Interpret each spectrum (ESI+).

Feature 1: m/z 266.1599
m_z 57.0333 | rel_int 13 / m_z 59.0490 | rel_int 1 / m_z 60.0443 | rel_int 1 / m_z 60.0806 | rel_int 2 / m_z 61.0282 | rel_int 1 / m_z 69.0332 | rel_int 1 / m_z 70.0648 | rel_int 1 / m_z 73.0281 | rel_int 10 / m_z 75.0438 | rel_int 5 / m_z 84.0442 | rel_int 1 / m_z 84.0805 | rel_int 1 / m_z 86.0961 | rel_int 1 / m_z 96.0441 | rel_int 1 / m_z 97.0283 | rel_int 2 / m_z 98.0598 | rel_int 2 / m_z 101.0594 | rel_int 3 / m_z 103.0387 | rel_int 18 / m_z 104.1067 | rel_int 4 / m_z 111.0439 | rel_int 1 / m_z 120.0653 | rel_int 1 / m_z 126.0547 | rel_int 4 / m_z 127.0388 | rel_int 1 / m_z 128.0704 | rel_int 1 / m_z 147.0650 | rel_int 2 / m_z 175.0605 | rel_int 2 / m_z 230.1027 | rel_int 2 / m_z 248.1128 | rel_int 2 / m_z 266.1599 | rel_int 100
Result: Best ion formula, uncertain: C11H24NO6+. Retention time: 1.0 min.
Peak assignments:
- 57.0333: C3H5O+
- 59.0490: C3H7O+
- 60.0443: C2H6NO+
- 60.0806: C3H10N+
- 61.0282: C2H5O2+
- 69.0332: C4H5O+
- 70.0648: C4H8N+
- 73.0281: C3H5O2+
- 75.0438: C3H7O2+
- 84.0442: C4H6NO+
- 84.0805: C5H10N+
- 86.0961: C5H12N+
- 96.0441: C5H6NO+
- 97.0283: C5H5O2+
- 98.0598: C5H8NO+
- 101.0594: C5H9O2+
- 103.0387: C4H7O3+
- 104.1067: C5H14NO+
- 111.0439: C6H7O2+
- 120.0653: C4H10NO3+
- 126.0547: C6H8NO2+
- 127.0388: C6H7O3+
- 128.0704: C6H10NO2+
- 147.0650: C6H11O4+
- 266.1599: C11H24NO6+ (precursor)
Ranked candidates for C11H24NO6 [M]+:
- 27% C[N+](C)(C)CCOC1OC(CO)C(O)C(O)C1O
- 4% C[N+](C)(C)CCOCC1OC(O)C(O)C(O)C1O
- 69% none of these

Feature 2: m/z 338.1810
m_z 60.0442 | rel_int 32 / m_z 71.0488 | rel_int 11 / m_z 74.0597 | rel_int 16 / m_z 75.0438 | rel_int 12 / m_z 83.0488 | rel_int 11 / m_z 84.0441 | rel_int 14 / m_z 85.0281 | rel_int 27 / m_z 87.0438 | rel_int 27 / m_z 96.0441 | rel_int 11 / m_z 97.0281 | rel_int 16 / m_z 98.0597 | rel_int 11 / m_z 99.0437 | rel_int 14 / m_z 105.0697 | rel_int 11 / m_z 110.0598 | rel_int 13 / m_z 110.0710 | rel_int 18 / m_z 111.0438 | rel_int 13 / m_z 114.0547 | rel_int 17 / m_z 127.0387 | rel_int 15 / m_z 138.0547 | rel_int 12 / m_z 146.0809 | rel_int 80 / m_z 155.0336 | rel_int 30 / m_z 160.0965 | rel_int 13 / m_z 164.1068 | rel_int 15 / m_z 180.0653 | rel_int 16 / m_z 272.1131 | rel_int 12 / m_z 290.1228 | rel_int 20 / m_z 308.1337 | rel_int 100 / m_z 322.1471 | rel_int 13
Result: Best ion formula, uncertain: C14H28NO8+. Retention time: 1.2 min.
Peak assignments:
- 60.0442: C2H6NO+
- 71.0488: C4H7O+
- 74.0597: C3H8NO+
- 75.0438: C3H7O2+
- 83.0488: C5H7O+
- 84.0441: C4H6NO+
- 85.0281: C4H5O2+
- 87.0438: C4H7O2+
- 96.0441: C5H6NO+
- 97.0281: C5H5O2+
- 98.0597: C5H8NO+
- 99.0437: C5H7O2+
- 105.0697: C8H9+
- 110.0598: C6H8NO+
- 111.0438: C6H7O2+
- 114.0547: C5H8NO2+
- 127.0387: C6H7O3+
- 138.0547: C7H8NO2+
- 146.0809: C6H12NO3+
- 155.0336: C7H7O4+
- 160.0965: C7H14NO3+
- 164.1068: C10H14NO+
- 180.0653: C9H10NO3+
- 272.1131: C12H18NO6+ loss of C2H10O2
- 290.1228: C12H20NO7+ loss of C2H8O
- 308.1337: C12H22NO8+ loss of C2H6

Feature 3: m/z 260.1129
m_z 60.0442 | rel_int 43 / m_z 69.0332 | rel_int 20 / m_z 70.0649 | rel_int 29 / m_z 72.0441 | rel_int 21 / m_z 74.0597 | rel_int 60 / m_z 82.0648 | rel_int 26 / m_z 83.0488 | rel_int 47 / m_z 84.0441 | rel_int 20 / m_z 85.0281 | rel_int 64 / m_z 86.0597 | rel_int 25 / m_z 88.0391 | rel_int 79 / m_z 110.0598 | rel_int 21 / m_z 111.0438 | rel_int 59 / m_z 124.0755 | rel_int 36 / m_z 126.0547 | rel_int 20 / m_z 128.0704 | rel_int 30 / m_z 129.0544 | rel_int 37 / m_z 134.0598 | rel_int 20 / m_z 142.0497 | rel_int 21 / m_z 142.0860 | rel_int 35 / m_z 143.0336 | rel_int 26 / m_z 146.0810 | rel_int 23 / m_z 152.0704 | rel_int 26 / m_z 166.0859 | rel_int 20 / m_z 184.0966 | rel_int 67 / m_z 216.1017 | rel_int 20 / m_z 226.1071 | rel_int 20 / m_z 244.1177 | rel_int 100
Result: Best ion formula, uncertain: C11H18NO6+. Retention time: 1.2 min.
Peak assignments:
- 60.0442: C2H6NO+
- 69.0332: C4H5O+
- 70.0649: C4H8N+
- 72.0441: C3H6NO+
- 74.0597: C3H8NO+
- 82.0648: C5H8N+
- 83.0488: C5H7O+
- 84.0441: C4H6NO+
- 85.0281: C4H5O2+
- 86.0597: C4H8NO+
- 88.0391: C3H6NO2+
- 110.0598: C6H8NO+
- 111.0438: C6H7O2+
- 124.0755: C7H10NO+
- 126.0547: C6H8NO2+
- 128.0704: C6H10NO2+
- 129.0544: C6H9O3+
- 134.0598: C8H8NO+
- 142.0497: C6H8NO3+
- 142.0860: C7H12NO2+
- 143.0336: C6H7O4+
- 146.0810: C6H12NO3+
- 152.0704: C8H10NO2+
- 166.0859: C9H12NO2+ loss of C2H6O4
- 184.0966: C9H14NO3+ loss of C2H4O3

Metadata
MS platform: Orbitrap Fusion Lumos
Material: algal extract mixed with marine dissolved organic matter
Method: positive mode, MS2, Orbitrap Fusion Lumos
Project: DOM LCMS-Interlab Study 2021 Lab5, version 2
